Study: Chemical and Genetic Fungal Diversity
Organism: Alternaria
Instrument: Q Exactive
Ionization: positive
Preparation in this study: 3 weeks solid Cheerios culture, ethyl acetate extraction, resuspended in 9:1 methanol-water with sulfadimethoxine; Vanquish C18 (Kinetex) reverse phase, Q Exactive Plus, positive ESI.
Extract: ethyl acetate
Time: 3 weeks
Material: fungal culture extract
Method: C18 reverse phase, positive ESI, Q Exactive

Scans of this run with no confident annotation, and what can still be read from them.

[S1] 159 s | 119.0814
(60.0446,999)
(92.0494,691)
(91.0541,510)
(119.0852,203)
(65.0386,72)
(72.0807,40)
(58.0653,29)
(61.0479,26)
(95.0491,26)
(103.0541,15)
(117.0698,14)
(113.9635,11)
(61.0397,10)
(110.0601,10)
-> The ion is C4H11N2O2+.

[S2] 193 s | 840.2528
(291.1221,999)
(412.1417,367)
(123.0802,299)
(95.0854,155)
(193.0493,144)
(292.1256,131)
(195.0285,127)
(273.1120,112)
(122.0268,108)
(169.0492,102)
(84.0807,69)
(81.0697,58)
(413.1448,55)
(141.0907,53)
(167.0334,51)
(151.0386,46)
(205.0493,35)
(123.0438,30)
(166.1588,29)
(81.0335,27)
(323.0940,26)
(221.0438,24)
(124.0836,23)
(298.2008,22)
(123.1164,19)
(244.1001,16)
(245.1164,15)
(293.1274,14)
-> By mass alone: 169.0492 C8H9O4+, 141.0907 C8H13O2+, 123.0802 C8H11O+, 95.0854 C7H11+, 84.0807 C5H10N+, 81.0697 C6H9+. No formula scored well. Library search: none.

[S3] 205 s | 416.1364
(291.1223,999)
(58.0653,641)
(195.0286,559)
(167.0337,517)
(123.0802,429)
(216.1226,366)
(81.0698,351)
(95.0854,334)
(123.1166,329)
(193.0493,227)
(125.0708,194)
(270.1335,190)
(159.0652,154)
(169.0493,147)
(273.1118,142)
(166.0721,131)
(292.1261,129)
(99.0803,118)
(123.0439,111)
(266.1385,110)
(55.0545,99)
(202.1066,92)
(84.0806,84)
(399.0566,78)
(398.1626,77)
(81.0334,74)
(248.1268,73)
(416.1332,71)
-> Ion formula probably C18H26NO8S+.
Peaks:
  55.0545: C4H7+
  58.0653: C3H8N+
  81.0334: C5H5O+
  81.0698: C6H9+
  84.0806: C5H10N+
  95.0854: C7H11+
  99.0803: C6H11O+
  123.0439: C7H7O2+
  123.0802: C8H11O+
  123.1166: C9H15+
  159.0652: C7H11O4+
  167.0337: C8H7O4+
  169.0493: C8H9O4+
  193.0493: C10H9O4+
  195.0286: C9H7O5+
  202.1066: C9H16NO4+
  216.1226: C10H18NO4+
  248.1268: C14H18NO3+ (loss of C4H8O5S)
  266.1385: C14H20NO4+ (loss of C4H6O4S)
  270.1335: C13H20NO5+ (loss of C5H6O3S)
  273.1118: C16H17O4+ (loss of C2H9NO4S)
  291.1223: C16H19O5+ (loss of C2H7NO3S)
  416.1332: precursor

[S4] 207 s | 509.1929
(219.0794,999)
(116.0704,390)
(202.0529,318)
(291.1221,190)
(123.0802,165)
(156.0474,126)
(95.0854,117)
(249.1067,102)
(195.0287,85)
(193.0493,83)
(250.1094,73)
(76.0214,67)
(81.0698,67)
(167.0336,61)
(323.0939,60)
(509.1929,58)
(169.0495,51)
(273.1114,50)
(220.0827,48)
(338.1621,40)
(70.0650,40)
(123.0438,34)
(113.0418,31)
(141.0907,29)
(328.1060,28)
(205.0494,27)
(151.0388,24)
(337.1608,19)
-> By mass alone: 169.0495 C8H9O4+, 123.0802 C8H11O+, 116.0704 C5H10NO2+, 95.0854 C7H11+, 81.0698 C6H9+. No formula scored well. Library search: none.

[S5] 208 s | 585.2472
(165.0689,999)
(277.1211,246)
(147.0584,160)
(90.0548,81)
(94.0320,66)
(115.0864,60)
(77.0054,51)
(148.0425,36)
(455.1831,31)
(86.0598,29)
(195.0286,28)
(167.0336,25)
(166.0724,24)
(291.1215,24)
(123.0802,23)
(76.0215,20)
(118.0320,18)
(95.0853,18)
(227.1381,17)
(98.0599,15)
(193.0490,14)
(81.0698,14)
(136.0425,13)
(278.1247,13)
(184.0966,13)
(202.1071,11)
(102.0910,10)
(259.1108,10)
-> By mass alone: 115.0864 C5H11N2O+, 90.0548 C3H8NO2+. No formula scored well. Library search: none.

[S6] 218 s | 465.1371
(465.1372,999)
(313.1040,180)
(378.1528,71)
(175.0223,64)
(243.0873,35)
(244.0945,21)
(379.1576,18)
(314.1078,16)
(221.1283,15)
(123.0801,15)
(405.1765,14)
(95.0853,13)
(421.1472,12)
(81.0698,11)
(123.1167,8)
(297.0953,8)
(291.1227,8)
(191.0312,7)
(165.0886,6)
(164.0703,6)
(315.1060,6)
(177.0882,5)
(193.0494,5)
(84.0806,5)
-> The ion is C22H25O11+. This scan alone may not settle the call.

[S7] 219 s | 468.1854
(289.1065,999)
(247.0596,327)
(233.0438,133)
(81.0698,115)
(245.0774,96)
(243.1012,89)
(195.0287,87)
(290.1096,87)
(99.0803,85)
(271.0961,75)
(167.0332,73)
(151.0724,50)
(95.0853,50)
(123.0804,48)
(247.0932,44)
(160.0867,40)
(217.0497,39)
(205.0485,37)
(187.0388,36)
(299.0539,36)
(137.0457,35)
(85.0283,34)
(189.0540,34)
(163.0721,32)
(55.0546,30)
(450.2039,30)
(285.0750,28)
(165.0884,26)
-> Ion C22H30NO10+, likely [M+NH4]+ of C22H26O10; structure open.
Peaks:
  81.0698: C6H9+
  95.0853: C7H11+
  99.0803: C6H11O+
  123.0804: C8H11O+
  167.0332: C8H7O4+
  195.0287: C9H7O5+
  233.0438: C12H9O5+
  243.1012: C15H15O3+
  247.0596: C13H11O5+
  271.0961: C16H15O4+ (loss of C6H15NO6)
  289.1065: C16H17O5+ (loss of C6H13NO5)

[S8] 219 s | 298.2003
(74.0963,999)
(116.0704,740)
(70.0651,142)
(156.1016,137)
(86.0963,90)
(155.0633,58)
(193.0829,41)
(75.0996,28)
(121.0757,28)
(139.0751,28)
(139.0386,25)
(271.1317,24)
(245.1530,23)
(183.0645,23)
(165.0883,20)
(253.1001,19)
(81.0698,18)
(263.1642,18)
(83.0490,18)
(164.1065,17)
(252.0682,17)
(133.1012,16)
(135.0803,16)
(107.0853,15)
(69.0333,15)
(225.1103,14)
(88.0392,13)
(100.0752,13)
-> Ion C16H28NO4+, likely [M+H]+ of C16H27NO4; structure open.
Peaks:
  70.0651: C4H8N+
  74.0963: C4H12N+
  86.0963: C5H12N+
  116.0704: C5H10NO2+ (loss of C11H18O2)
  156.1016: C8H14NO2+ (loss of C8H14O2)

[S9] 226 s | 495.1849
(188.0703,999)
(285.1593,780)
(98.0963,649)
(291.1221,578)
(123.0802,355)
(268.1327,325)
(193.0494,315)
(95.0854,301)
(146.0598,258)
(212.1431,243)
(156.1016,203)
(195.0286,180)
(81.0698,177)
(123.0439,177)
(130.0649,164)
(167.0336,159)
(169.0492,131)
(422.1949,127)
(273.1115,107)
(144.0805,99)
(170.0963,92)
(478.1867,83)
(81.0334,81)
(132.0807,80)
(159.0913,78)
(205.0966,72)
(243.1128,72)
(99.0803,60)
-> By mass alone: 170.0963 C12H12N+, 169.0492 C8H9O4+, 159.0913 C10H11N2+, 156.1016 C8H14NO2+, 144.0805 C10H10N+, 132.0807 C9H10N+, 130.0649 C9H8N+, 123.0802 C8H11O+, 123.0439 C7H7O2+, 99.0803 C6H11O+, 98.0963 C6H12N+, 95.0854 C7H11+, 81.0698 C6H9+, 81.0334 C5H5O+. Possible markers: 130.0649 (indole methylene). No formula scored well. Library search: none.

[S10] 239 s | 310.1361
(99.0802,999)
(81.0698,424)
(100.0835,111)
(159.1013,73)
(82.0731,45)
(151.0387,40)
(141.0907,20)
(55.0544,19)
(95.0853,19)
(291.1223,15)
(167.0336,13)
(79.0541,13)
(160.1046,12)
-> Ion formula probably C16H21O6+. What was isolated is the M+1 isotope of that ion.

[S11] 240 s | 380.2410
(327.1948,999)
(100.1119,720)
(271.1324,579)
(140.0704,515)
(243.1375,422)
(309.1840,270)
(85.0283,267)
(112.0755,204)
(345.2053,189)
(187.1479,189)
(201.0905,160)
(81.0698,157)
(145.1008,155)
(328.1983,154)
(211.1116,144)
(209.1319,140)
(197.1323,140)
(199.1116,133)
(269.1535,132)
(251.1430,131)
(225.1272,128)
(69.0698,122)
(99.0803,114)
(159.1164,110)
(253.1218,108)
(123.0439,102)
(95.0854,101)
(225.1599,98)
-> Mass differences fit H2O + NH3 to 345.2053. By mass alone: 159.1164 C12H15+, 145.1008 C11H13+, 140.0704 C7H10NO2+, 123.0439 C7H7O2+, 112.0755 C6H10NO+, 100.1119 C6H14N+, 99.0803 C6H11O+, 95.0854 C7H11+, 85.0283 C4H5O2+, 81.0698 C6H9+, 69.0698 C5H9+. No formula scored well. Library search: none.

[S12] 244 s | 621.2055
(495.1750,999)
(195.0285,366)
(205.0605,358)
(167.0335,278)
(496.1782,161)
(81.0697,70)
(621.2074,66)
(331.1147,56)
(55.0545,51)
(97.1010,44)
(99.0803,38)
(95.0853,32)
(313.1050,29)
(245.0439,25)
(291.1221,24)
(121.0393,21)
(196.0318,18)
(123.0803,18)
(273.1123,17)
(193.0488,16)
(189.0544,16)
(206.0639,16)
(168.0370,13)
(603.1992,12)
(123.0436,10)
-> By mass alone: 81.0697 C6H9+, 55.0545 C4H7+. No formula scored well. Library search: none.

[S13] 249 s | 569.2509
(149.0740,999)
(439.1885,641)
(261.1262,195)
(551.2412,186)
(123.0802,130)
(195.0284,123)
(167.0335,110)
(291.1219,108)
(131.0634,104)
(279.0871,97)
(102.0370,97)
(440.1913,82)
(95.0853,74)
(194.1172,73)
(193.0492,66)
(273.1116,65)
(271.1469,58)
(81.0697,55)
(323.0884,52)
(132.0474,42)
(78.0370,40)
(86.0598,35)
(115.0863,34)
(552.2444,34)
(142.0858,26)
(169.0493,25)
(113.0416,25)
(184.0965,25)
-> Mass differences fit H2O to 551.2412. By mass alone: 123.0802 C8H11O+, 95.0853 C7H11+, 81.0697 C6H9+. No formula scored well. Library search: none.

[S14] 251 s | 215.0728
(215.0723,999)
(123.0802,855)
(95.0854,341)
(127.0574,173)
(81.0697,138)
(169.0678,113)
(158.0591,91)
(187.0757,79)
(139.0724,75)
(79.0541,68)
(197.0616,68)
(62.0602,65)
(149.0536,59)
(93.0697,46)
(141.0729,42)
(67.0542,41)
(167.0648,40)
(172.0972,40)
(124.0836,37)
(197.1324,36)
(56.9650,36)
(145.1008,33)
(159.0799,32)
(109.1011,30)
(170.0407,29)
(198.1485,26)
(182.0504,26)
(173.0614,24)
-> Ion formula probably C10H15O3S+.
Peaks:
  67.0542: C5H7+ (loss of C5H8O3S)
  79.0541: C6H7+ (loss of C4H8O3S)
  81.0697: C6H9+ (loss of C4H6O3S)
  93.0697: C7H9+ (loss of C3H6O3S)
  95.0854: C7H11+ (loss of C3H4O3S)
  123.0802: C8H11O+ (loss of C2H4O2S)
  127.0574: C7H11S+ (loss of C3H4O3)
  141.0729: C8H13S+ (loss of C2H2O3)
  169.0678: C9H13OS+ (loss of CH2O2)
  215.0723: precursor

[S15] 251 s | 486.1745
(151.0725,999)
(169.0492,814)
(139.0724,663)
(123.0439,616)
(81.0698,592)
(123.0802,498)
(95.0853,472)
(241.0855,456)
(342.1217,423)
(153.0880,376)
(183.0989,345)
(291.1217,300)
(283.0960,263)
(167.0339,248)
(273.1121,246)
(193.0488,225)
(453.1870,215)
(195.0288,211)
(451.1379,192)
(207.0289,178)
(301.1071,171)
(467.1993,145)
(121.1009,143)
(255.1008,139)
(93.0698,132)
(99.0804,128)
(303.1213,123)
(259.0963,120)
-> Mass differences fit H2O + NH3 to 451.1379, C8H13NO5 to 283.0960. By mass alone: 169.0492 C8H9O4+, 123.0802 C8H11O+, 123.0439 C7H7O2+, 121.1009 C9H13+, 99.0804 C6H11O+, 95.0853 C7H11+, 93.0698 C7H9+, 81.0698 C6H9+. No formula scored well. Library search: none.

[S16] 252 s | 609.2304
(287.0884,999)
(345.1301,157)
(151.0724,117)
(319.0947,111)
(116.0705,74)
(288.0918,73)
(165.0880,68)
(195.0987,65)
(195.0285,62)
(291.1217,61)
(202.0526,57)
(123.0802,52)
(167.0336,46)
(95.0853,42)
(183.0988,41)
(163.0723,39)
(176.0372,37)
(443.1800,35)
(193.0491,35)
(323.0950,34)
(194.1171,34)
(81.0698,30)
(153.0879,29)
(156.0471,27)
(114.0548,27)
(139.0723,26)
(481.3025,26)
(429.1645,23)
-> By mass alone: 123.0802 C8H11O+, 116.0705 C5H10NO2+. No formula scored well. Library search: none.

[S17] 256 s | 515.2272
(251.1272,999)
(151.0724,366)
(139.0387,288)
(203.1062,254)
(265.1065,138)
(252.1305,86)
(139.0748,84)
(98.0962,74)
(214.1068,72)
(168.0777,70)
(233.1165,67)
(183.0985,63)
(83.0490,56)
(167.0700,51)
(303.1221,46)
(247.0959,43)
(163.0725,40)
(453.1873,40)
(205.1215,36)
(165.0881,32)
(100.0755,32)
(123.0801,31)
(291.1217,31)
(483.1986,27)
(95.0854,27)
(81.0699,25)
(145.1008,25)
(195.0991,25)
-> Ion formula probably C28H35O9+.
Peaks:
  83.0490: C5H7O+
  139.0387: C7H7O3+
  139.0748: C8H11O2+
  167.0700: C9H11O3+
  203.1062: C13H15O2+
  233.1165: C14H17O3+
  247.0959: C14H15O4+
  251.1272: C14H19O4+
  265.1065: C14H17O5+
  303.1221: C17H19O5+

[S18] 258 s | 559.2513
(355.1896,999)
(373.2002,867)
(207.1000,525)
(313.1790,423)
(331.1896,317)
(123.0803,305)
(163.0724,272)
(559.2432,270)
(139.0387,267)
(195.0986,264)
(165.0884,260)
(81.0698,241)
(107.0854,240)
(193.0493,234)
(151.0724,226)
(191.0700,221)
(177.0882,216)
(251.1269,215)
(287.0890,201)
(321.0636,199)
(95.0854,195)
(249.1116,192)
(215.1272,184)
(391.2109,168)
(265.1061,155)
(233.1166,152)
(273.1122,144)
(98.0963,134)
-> By mass alone: 139.0387 C7H7O3+, 123.0803 C8H11O+, 107.0854 C8H11+, 98.0963 C6H12N+, 95.0854 C7H11+, 81.0698 C6H9+. Ranked ion formulas (unconfirmed): C29H36N4NaO6+ (score 0.08, explains 100%). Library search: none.

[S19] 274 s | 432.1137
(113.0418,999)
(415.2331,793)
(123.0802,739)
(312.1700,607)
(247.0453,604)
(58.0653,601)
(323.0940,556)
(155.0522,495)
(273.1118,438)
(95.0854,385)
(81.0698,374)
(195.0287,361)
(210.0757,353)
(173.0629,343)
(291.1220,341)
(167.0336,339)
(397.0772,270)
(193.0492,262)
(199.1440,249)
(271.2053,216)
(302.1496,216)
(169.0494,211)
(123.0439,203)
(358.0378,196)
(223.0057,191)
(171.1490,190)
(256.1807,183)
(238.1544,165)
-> Mass differences fit H2O + NH3 to 397.0772. By mass alone: 171.1490 C9H19N2O+, 169.0494 C8H9O4+, 123.0802 C8H11O+, 123.0439 C7H7O2+, 95.0854 C7H11+, 81.0698 C6H9+, 58.0653 C3H8N+. No formula scored well. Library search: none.
